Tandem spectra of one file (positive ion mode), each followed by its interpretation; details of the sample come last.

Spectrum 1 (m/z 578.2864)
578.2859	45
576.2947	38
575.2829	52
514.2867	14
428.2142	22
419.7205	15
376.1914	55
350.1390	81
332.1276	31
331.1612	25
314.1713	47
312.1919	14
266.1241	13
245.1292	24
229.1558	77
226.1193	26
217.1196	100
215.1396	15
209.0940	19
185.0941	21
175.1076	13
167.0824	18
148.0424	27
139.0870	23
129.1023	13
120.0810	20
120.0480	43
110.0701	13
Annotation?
C24H44N5O9S+; most likely C24H43N5O9S as [M+H]+. No structure assigned. Confidence 0.83. Retention time: 135 s.
Ranked candidates for C24H43N5O9S [M+H]+: CC(C)CC(NC(=O)C1CCCN1C(=O)C(CCS(C)=O)NC(=O)C(NC(=O)C(N)C(C)O)C(C)O)C(=O)O (in silico): 7%; CCC(C)C(NC(=O)C1CCCN1C(=O)C(CCS(C)=O)NC(=O)C(NC(=O)C(N)C(C)O)C(C)O)C(=O)O (in silico): 3%; something else: 90%
Peak assignments: m/z 120.0480 C4H10NOS+; m/z 120.0810 C8H10N+; m/z 129.1023 C6H13N2O+; m/z 139.0870 C7H11N2O+; m/z 148.0424 C5H10NO2S+; m/z 167.0824 C8H11N2O2+; m/z 175.1076 C7H15N2O3+; m/z 185.0941 C11H11N3+•; m/z 215.1396 C10H19N2O3+; m/z 226.1193 C10H16N3O3+; m/z 245.1292 C14H17N2O2+; m/z 312.1919 C15H26N3O4+; m/z 314.1713 C14H24N3O5+; m/z 331.1612 C13H23N4O6+; m/z 332.1276 C13H22N3O5S+; m/z 350.1390 C13H24N3O6S+; m/z 428.2142 C18H30N5O7+; m/z 514.2867 C23H40N5O8+; m/z 578.2859 C24H44N5O9S+ (precursor)

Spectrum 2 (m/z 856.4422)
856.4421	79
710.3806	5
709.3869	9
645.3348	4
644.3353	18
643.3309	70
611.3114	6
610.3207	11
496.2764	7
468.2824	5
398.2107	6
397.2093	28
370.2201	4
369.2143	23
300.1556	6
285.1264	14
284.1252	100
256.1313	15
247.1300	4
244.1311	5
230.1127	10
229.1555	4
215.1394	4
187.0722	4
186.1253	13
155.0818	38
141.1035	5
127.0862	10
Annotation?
C37H62N9O14+; most likely C37H61N9O14 as [M+H]+. No structure assigned. Class: Carboxylic acids and derivatives. Confidence 0.81. Retention time: 149 s.
Ranked candidates for C37H61N9O14 [M+H]+: CCC(C)C(NC(=O)C(CCC(=O)O)NC(=O)CNC(=O)C1CCCN1C(=O)C(NC(=O)C(N)CC(N)=O)C(C)C)C(=O)NC(C(=O)NC(CCC(=O)O)C(=O)O)C(C)C (in silico): 7%; CC(C)CC(NC(=O)C(CCC(=O)O)NC(=O)CNC(=O)C1CCCN1C(=O)C(NC(=O)C(N)CC(N)=O)C(C)C)C(=O)NC(C(=O)NC(CCC(=O)O)C(=O)O)C(C)C (in silico): 4%; something else: 89%
Peak assignments: m/z 127.0862 C6H11N2O+; m/z 155.0818 C7H11N2O2+; m/z 244.1311 C11H14N7+; m/z 256.1313 C12H14N7+; m/z 300.1556 C13H22N3O5+; m/z 710.3806 C30H56N5O14+; m/z 856.4421 C37H62N9O14+ (precursor)

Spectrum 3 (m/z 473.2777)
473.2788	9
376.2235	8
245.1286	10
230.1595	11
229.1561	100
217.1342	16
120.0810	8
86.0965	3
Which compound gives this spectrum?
C25H37N4O5+; most likely C25H36N4O5 as [M+H]+. No structure assigned. Retention time: 162 s.

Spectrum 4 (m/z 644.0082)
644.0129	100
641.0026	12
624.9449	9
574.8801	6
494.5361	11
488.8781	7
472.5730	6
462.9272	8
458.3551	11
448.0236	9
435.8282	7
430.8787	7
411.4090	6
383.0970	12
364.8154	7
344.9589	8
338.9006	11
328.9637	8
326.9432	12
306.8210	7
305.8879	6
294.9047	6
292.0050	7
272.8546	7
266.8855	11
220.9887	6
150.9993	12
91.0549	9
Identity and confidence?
Likely inorganic or metal-containing ion. Confidence 0.65. Retention time: 653 s.

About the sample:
Source: Escherichia coli
MS platform: maXis 4G
Study design: Bacterial isolates cultured from American Gut bloom samples on a plate were analysed by direct injection of untreated culture supernatant. The design is a survey of isolates with solvent and plate blanks, without a treatment comparison.
Preparation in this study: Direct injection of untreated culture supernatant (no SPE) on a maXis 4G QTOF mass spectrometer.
Setting: American Gut bloom isolates
Method: direct injection, maXis 4G
Material: culture supernatant
Extract: untreated, no SPE
Study: AMG Bloom Attack untreated supernatant
